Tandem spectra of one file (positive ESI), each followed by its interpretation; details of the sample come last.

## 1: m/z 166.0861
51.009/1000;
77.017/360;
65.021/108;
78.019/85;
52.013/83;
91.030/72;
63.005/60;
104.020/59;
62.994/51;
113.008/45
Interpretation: C9H12NO2+; most likely C9H11NO2 as [M+H]+. No structure assigned. (p = 0.90). Retention time: 1.5 min.
Chance of each structure for C9H11NO2 [M+H]+: 4-(Dimethylamino)benzoic acid, CN(C)c1ccc(C(=O)O)cc1 (0.17); Phenylalanine, NC(Cc1ccccc1)C(=O)O (0.11); Methyl 2-(methylamino)benzoate, CNc1ccccc1C(=O)OC (0.03); other (0.69)

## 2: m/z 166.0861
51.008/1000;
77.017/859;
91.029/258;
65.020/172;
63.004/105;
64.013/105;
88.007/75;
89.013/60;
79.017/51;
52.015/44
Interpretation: Ion formula C9H12NO2+; adduct and structure open. Much of the strong signal is not assigned to this ion. Retention time: 1.5 min.

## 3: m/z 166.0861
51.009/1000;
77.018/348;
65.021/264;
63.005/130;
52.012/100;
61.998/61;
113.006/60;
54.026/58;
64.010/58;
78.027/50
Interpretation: C9H12NO2+; most likely C9H11NO2 as [M+H]+. No structure assigned. (p = 0.89). Retention time: 1.5 min.
Chance of each structure for C9H11NO2 [M+H]+: 4-(Dimethylamino)benzoic acid, CN(C)c1ccc(C(=O)O)cc1 (0.17); Phenylalanine, NC(Cc1ccccc1)C(=O)O (0.11); Methyl 2-(methylamino)benzoate, CNc1ccccc1C(=O)OC (0.03); other (0.69)

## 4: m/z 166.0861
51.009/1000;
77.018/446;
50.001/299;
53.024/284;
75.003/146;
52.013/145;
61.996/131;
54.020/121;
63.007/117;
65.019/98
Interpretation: C9H12NO2+; most likely C9H11NO2 as [M+H]+. No structure assigned. Much of the strong signal is not assigned to this ion. Retention time: 1.5 min.

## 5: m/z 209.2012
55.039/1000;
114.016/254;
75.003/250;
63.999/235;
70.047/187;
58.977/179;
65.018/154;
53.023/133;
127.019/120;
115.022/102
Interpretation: Tentative composition C13H25N2+. A better scan would help confirm this. Much of the strong signal is not assigned to this ion. Retention time: 1.5 min.

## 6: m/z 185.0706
63.023/1000 C5H3+;
77.039/768 C6H5+;
51.022/692 C4H3+;
113.039/514 C9H5+ (C2H4N2O lost);
89.036/509;
87.023/427;
115.054/394 C9H7+ (C2H2N2O lost);
65.039/373 C5H5+;
88.029/350;
64.031/331
Interpretation: C11H9N2O+; most likely C11H8N2O as [M+H]+. No structure assigned. (p = 0.87). Retention time: 1.6 min.

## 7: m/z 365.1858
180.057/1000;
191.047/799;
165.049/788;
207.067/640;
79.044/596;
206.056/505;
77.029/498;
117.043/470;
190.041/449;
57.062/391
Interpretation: C22H25N2O3+; most likely C22H24N2O3 as [M+H]+. No structure assigned. A better scan would help confirm this. (p = 0.86). Retention time: 1.6 min.

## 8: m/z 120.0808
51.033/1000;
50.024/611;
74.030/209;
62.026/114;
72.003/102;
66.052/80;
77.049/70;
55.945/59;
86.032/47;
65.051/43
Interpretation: Ion formula C8H10N+; adduct and structure open. A better scan would help confirm this. Much of the strong signal is not assigned to this ion. Retention time: 1.6 min.

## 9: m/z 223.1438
51.022/1000 C4H3+;
53.038/751 C4H5+;
80.048/741 C5H6N+;
65.038/690 C5H5+;
54.034/524 C3H4N+;
121.077/503 C7H9N2+;
113.039/439 C9H5+;
94.065/438 C6H8N+;
76.028/432;
92.050/414 C6H6N+
Interpretation: Tentative composition C12H19N2O2+. A better scan would help confirm this. (p = 0.73). Retention time: 1.6 min.

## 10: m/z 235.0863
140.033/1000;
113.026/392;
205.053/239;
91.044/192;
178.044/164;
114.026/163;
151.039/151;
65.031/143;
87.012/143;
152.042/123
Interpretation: Tentative composition C15H11N2O+. A better scan would help confirm this. Much of the strong signal is not assigned to this ion. Retention time: 1.7 min.

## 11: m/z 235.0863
140.051/1000;
113.039/462 C9H5+;
177.056/429;
205.074/324 C14H9N2+ (CH2O lost);
141.058/312;
115.053/310 C9H7+;
149.038/224;
166.051/207;
151.056/203;
114.045/197
Interpretation: C15H11N2O+; most likely C15H10N2O as [M+H]+. No structure assigned. (p = 0.72). Retention time: 1.7 min.

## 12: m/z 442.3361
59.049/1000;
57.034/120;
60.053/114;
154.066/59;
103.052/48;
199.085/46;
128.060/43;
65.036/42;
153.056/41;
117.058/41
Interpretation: Fragments with one fitting formula: 59.049 C3H7O+, 57.034 C3H5O+. No confident formula. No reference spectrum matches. Retention time: 1.7 min.

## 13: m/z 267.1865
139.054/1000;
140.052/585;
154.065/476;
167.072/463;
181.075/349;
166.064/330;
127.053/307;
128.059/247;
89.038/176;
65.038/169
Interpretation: Likely calcium adduct ion: CaC14H29NO+. (p = 0.55). Retention time: 1.7 min.

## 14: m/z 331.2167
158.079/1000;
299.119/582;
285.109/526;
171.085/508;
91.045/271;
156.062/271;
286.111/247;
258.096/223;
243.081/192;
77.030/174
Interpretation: Tentative composition C23H27N2+. A better scan would help confirm this. Much of the strong signal is not assigned to this ion. Retention time: 1.7 min.

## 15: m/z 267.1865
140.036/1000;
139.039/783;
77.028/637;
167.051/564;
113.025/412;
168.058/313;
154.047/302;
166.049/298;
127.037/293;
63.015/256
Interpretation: Tentative composition C18H23N2+. A better scan would help confirm this. Much of the strong signal is not assigned to this ion. Retention time: 1.7 min.

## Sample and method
Species: Antarctic bacteria
Mass spectrometer: Agilent QTOF
Sample: treatment: lipopolysaccharide (LPS); medium: M2
Study: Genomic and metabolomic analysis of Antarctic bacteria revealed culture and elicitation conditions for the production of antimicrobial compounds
Keywords: Metabolome, Antarctic, Bacteria
